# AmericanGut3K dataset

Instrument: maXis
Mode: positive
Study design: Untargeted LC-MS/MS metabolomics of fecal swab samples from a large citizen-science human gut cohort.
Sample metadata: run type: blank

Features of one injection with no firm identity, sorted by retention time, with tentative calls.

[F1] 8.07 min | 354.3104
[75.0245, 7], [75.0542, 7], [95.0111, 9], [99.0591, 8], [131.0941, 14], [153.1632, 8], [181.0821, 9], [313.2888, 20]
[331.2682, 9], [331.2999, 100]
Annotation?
Low-mass fragments fit 153.1632 C11H21+, 75.0542 C2H7N2O+.

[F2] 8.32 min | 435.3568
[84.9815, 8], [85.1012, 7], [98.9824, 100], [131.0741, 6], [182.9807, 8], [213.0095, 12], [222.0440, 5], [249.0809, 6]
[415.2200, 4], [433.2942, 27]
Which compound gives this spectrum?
Tentatively Tris(2-ethylhexyl)phosphate, CCCCC(CC)COP(=O)(OCC(CC)CCCC)OCC(CC)CCCC (C24H51O4P, [M+H]+). Much of the strong signal is not assigned to this ion.

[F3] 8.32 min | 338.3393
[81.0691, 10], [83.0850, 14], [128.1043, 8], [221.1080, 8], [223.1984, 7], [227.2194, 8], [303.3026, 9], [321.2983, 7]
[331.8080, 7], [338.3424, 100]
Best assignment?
Tentative composition C22H44NO+. This scan alone may not settle the call.

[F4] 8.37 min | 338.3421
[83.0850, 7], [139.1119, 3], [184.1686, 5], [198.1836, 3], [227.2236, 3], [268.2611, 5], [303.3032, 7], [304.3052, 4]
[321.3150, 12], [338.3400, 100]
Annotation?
A weak lead: FA 22:1 amide, C22H43NO, [M+H]+. Confidence 0.54.
Peak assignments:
83.0850 C6H11+
139.1119 C9H15O+
184.1686 C11H22NO+
198.1836 C12H24NO+
303.3032 C22H39+
321.3150 C22H41O+
338.3400 C22H44NO+ (precursor)

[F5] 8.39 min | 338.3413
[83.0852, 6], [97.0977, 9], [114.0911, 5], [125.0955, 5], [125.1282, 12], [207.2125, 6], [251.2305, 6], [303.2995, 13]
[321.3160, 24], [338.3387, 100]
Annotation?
Likely the lipid FA 22:1 amide (C22H43NO, [M+H]+).

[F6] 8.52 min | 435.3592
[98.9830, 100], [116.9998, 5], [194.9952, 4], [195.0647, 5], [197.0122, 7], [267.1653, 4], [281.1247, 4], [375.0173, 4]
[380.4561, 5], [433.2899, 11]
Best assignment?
Tentatively Tris(2-ethylhexyl)phosphate, CCCCC(CC)COP(=O)(OCC(CC)CCCC)OCC(CC)CCCC (C24H51O4P, [M+H]+). Confidence 0.63.
Chance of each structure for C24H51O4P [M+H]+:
Tris(2-ethylhexyl)phosphate, CCCCC(CC)COP(=O)(OCC(CC)CCCC)OCC(CC)CCCC: 0.63
dodecyl dihexyl phosphate, CCCCCCCCCCCCOP(=O)(OCCCCCC)OCCCCCC: 0.05
something else: 0.32
Peak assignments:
98.9830 H4O4P+

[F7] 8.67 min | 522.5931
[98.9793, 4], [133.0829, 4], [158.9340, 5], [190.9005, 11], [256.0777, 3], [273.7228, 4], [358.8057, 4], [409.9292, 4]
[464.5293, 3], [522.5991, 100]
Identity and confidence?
Tentative composition C36H76N+. This scan alone may not settle the call.

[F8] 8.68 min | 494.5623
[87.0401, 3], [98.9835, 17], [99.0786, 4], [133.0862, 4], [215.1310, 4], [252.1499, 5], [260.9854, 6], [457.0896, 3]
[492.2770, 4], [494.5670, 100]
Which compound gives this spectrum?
Tentative composition C34H72N+. This scan alone may not settle the call.

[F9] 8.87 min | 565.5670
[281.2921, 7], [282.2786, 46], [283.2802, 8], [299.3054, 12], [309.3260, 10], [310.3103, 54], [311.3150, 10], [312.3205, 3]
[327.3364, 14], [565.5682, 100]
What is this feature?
Likely N-[2-(hexadecanoylamino)ethyl]octadecanamide, CCCCCCCCCCCCCCCCCC(=O)NCCNC(=O)CCCCCCCCCCCCCCC or a close isomer (C36H72N2O2, [M+H]+). Confidence 0.72.
Chance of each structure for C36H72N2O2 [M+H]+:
N-[2-(hexadecanoylamino)ethyl]octadecanamide, CCCCCCCCCCCCCCCCCC(=O)NCCNC(=O)CCCCCCCCCCCCCCC: 0.72
something else: 0.28
Peak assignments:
282.2786 C18H36NO+
299.3054 C18H39N2O+
309.3260 C20H41N2+
310.3103 C20H40NO+
327.3364 C20H43N2O+
565.5682 C36H73N2O2+ (precursor)

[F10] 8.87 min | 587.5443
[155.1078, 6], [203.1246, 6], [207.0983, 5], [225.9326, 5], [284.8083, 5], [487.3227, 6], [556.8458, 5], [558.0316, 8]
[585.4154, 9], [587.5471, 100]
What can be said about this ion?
Tentative composition C36H72N2NaO2+. Another ion of the same compound would help confirm this.

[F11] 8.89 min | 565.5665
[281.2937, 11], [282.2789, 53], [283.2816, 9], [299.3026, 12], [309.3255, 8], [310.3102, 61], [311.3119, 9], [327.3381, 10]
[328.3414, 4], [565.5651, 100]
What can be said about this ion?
Likely N-[2-(hexadecanoylamino)ethyl]octadecanamide, CCCCCCCCCCCCCCCCCC(=O)NCCNC(=O)CCCCCCCCCCCCCCC or a close isomer (C36H72N2O2, [M+H]+). Confidence 0.72.
Chance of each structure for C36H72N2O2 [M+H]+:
N-[2-(hexadecanoylamino)ethyl]octadecanamide, CCCCCCCCCCCCCCCCCC(=O)NCCNC(=O)CCCCCCCCCCCCCCC: 0.72
something else: 0.28
Peak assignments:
281.2937 C18H37N2+
282.2789 C18H36NO+
309.3255 C20H41N2+
310.3102 C20H40NO+
327.3381 C20H43N2O+
565.5651 C36H73N2O2+ (precursor)

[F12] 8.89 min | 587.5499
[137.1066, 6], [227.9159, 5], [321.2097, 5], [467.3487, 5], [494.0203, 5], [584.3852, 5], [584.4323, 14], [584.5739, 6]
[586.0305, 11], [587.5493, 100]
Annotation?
Tentative composition C36H72N2NaO2+. Another ion of the same compound would help confirm this.

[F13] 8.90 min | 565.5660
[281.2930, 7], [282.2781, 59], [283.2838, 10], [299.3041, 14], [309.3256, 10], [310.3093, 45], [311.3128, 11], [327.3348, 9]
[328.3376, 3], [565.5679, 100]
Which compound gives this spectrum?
Likely N-[2-(hexadecanoylamino)ethyl]octadecanamide, CCCCCCCCCCCCCCCCCC(=O)NCCNC(=O)CCCCCCCCCCCCCCC or a close isomer (C36H72N2O2, [M+H]+). Confidence 0.73.
Chance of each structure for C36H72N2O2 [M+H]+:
N-[2-(hexadecanoylamino)ethyl]octadecanamide, CCCCCCCCCCCCCCCCCC(=O)NCCNC(=O)CCCCCCCCCCCCCCC: 0.73
something else: 0.27
Peak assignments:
281.2930 C18H37N2+
282.2781 C18H36NO+
299.3041 C18H39N2O+
309.3256 C20H41N2+
310.3093 C20H40NO+
327.3348 C20H43N2O+
565.5679 C36H73N2O2+ (precursor)

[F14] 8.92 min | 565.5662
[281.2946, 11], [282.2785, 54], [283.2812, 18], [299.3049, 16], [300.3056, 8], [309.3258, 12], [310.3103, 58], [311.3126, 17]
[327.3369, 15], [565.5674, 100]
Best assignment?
Likely N-[2-(hexadecanoylamino)ethyl]octadecanamide, CCCCCCCCCCCCCCCCCC(=O)NCCNC(=O)CCCCCCCCCCCCCCC or a close isomer (C36H72N2O2, [M+H]+). Likely class: Fatty Acyls. Confidence 0.73.
Chance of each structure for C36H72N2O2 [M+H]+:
N-[2-(hexadecanoylamino)ethyl]octadecanamide, CCCCCCCCCCCCCCCCCC(=O)NCCNC(=O)CCCCCCCCCCCCCCC: 0.73
something else: 0.27
Peak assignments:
281.2946 C18H37N2+
282.2785 C18H36NO+
299.3049 C18H39N2O+
309.3258 C20H41N2+
310.3103 C20H40NO+
327.3369 C20H43N2O+
565.5674 C36H73N2O2+ (precursor)

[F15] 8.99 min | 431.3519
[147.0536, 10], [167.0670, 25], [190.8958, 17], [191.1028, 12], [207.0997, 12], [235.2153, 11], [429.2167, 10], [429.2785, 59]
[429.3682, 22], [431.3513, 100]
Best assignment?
Tentative composition C28H47O3+. This scan alone may not settle the call. Much of the strong signal is not assigned to this ion.

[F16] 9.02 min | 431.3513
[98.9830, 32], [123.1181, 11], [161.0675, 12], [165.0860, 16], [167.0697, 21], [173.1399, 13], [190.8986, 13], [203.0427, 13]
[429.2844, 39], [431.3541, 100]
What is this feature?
Tentative composition C28H47O3+. This scan alone may not settle the call.

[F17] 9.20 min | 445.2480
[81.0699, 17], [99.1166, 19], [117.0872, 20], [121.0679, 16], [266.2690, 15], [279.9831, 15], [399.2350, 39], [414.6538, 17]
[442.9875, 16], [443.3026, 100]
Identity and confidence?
Low-mass fragments fit 99.1166 C7H15+, 81.0699 C6H9+.

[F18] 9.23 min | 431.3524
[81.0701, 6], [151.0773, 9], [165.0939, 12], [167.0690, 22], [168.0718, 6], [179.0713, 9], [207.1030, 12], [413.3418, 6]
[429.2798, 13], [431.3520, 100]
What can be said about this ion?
The ion is C28H47O3+.

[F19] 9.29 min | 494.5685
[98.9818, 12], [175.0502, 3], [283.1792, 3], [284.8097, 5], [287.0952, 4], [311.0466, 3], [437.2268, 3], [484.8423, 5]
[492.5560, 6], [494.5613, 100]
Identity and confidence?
Tentative composition C34H72N+. This scan alone may not settle the call.

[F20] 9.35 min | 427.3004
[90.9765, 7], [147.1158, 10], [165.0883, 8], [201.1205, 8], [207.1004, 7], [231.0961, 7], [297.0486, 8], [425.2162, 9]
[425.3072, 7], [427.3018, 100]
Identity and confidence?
Tentative composition C22H44NaO6+. This scan alone may not settle the call.

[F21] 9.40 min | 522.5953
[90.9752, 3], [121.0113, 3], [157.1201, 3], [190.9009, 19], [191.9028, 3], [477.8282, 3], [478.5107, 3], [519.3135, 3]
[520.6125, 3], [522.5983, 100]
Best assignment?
Tentative composition C36H76N+. This scan alone may not settle the call.

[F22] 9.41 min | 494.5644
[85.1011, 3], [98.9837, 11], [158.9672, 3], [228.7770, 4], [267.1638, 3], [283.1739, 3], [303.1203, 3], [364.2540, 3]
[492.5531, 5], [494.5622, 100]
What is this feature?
Tentative composition C34H72N+. This scan alone may not settle the call.

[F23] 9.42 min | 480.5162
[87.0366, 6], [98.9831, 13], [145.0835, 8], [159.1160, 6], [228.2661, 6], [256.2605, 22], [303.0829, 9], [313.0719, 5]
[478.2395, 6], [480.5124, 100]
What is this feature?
Tentative composition C32H66NO+. This scan alone may not settle the call.

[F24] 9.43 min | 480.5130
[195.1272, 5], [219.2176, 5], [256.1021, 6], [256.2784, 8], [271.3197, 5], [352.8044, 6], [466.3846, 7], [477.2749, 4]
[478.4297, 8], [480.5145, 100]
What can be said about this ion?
Tentative composition C32H66NO+. This scan alone may not settle the call.

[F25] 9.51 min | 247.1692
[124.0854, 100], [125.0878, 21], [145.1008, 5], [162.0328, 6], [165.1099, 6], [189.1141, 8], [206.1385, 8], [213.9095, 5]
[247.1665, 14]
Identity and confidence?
Tentative composition C16H23O2+. This scan alone may not settle the call. Much of the strong signal is not assigned to this ion.

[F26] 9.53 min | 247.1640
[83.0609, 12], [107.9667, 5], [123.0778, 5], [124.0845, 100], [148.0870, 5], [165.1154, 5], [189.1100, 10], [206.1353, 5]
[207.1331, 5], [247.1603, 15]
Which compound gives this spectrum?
Tentative composition C11H23N2O4+. This scan alone may not settle the call.

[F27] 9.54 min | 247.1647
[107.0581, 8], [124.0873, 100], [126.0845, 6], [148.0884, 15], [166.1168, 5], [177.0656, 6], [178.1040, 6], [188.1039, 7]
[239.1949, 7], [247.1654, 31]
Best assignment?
Tentative composition C12H19N6+. This scan alone may not settle the call. Confidence 0.88.
Peak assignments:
124.0873 C6H10N3+
247.1654 C12H19N6+ (precursor)

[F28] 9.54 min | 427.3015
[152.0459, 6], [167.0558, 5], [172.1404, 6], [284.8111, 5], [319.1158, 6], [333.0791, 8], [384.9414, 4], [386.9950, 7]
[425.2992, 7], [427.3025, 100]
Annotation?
Tentative composition C22H44NaO6+. This scan alone may not settle the call.

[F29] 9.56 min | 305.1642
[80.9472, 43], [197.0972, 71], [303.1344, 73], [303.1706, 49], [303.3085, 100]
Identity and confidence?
Tentative composition C20H21N2O+.

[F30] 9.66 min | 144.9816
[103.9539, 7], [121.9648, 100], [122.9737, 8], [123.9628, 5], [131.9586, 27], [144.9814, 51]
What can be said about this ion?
Likely inorganic or metal-containing ion. Confidence 0.80.

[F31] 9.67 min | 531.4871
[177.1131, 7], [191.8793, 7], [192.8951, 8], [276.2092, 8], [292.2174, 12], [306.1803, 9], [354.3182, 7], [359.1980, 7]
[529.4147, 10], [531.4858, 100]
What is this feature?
Tentative composition C32H64N2NaO2+. Another ion of the same compound would help confirm this.

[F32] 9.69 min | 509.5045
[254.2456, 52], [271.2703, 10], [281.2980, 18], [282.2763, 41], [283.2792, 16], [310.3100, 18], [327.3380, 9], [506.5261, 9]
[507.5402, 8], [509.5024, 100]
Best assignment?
The ion is C32H65N2O2+. This scan alone may not settle the call.

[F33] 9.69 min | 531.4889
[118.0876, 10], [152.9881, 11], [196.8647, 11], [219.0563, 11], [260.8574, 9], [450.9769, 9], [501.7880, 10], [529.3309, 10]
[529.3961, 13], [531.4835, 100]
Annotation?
Tentative composition C32H64N2NaO2+. Another ion of the same compound would help confirm this.

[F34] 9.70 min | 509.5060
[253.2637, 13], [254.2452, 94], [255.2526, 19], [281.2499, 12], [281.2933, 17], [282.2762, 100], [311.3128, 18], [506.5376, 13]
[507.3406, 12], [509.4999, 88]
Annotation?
Tentative composition C32H65N2O2+. This scan alone may not settle the call. Much of the strong signal is not assigned to this ion.
